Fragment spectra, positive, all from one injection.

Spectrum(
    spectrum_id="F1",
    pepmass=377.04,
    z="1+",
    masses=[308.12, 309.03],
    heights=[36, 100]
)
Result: Likely inorganic or metal-containing ion. A better scan would help confirm this. Estimated probability 0.78. tR 7.4 min. Energy setting: 35.

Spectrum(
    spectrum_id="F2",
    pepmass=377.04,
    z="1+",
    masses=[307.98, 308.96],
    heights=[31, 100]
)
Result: Likely inorganic or metal-containing ion. A better scan would help confirm this. Estimated probability 0.78. tR 7.4 min. Energy setting: 35.

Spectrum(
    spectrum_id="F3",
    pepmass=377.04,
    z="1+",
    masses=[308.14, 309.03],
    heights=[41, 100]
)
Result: Likely inorganic or metal-containing ion. A better scan would help confirm this. Estimated probability 0.78. tR 7.5 min. Energy setting: 35.

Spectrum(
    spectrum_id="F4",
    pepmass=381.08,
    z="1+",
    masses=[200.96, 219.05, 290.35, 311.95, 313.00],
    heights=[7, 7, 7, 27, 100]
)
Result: Likely inorganic or metal-containing ion. A better scan would help confirm this. Estimated probability 0.78. tR 6.4 min. Energy setting: 35.

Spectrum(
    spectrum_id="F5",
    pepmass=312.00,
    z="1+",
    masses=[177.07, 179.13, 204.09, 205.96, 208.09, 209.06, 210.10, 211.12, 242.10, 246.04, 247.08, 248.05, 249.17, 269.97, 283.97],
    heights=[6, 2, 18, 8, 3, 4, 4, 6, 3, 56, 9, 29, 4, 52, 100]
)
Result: Likely inorganic or metal-containing ion. A better scan would help confirm this. Estimated probability 0.78. tR 5.6 min. Energy setting: 35.

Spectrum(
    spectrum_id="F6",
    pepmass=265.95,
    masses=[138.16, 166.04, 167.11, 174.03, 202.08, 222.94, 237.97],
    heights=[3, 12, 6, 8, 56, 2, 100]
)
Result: Likely inorganic or metal-containing ion. A better scan would help confirm this. Estimated probability 0.78. tR 4.0 min. Energy setting: 35.

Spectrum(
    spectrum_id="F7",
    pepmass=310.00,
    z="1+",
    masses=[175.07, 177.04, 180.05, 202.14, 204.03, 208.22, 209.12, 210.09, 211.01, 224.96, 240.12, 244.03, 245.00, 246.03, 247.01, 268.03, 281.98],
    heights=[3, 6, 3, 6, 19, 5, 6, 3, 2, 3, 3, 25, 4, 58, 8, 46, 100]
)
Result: Likely inorganic or metal-containing ion. A better scan would help confirm this. Estimated probability 0.78. tR 4.1 min. Energy setting: 35.

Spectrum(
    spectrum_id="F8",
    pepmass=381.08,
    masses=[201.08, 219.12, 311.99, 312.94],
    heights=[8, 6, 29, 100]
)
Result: Likely inorganic or metal-containing ion. Estimated probability 0.65. tR 6.9 min. Energy setting: 35.

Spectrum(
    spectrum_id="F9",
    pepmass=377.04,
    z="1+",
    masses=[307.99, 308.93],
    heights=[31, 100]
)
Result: Likely inorganic or metal-containing ion. A better scan would help confirm this. Estimated probability 0.78. tR 7.5 min. Energy setting: 35.

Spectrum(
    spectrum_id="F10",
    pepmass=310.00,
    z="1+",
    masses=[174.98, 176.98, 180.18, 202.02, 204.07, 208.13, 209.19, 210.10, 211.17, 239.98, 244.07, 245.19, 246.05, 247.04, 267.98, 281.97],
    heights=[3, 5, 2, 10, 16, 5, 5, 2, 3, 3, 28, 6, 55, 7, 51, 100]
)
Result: Likely inorganic or metal-containing ion. A better scan would help confirm this. Estimated probability 0.78. tR 4.4 min. Energy setting: 35.

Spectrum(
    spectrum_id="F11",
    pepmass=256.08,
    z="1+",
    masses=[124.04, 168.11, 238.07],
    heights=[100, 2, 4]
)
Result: Ion formula probably C11H14NO6+. Estimated probability 0.89. tR 7.1 min. Energy setting: 35.
Ranked candidates for C11H13NO6 [M+H]+: ribosylnicotinic acid, O=C([O-])c1ccc[n+](C2OC(CO)C(O)C2O)c1 30%; O=C([O-])c1ccc[n+](C2OCC(O)C(O)C2O)c1 5%; O=C(OC1OC(CO)C(O)C1O)c1cccnc1 4%; something else 61%

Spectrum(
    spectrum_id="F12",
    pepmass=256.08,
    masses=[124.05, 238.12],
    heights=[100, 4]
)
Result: Ion formula probably C11H14NO6+. A better scan would help confirm this. tR 7.1 min. Energy setting: 35.

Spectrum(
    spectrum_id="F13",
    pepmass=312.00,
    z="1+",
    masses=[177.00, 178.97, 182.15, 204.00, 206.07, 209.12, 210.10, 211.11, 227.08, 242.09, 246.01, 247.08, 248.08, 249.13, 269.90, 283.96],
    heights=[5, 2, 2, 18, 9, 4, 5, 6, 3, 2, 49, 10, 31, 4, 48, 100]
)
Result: Likely inorganic or metal-containing ion. A better scan would help confirm this. Estimated probability 0.78. tR 4.8 min. Energy setting: 35.

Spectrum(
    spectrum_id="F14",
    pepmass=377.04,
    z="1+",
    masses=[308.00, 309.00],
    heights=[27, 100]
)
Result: Likely inorganic or metal-containing ion. A better scan would help confirm this. Estimated probability 0.78. tR 7.5 min. Energy setting: 35.

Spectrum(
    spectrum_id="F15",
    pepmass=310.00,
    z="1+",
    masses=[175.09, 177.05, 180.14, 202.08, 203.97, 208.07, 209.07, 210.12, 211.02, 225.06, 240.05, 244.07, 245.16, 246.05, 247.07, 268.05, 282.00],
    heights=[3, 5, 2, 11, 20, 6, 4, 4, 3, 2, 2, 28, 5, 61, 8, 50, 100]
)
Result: Likely inorganic or metal-containing ion. A better scan would help confirm this. Estimated probability 0.78. tR 4.8 min. Energy setting: 35.

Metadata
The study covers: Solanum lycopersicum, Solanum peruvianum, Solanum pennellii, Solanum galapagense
Instrument: LTQ-FT (Thermo Fisher Scientific)
This injection: tissue: fruit; organism: Solanum peruvianum; cultivar: LA3858
Data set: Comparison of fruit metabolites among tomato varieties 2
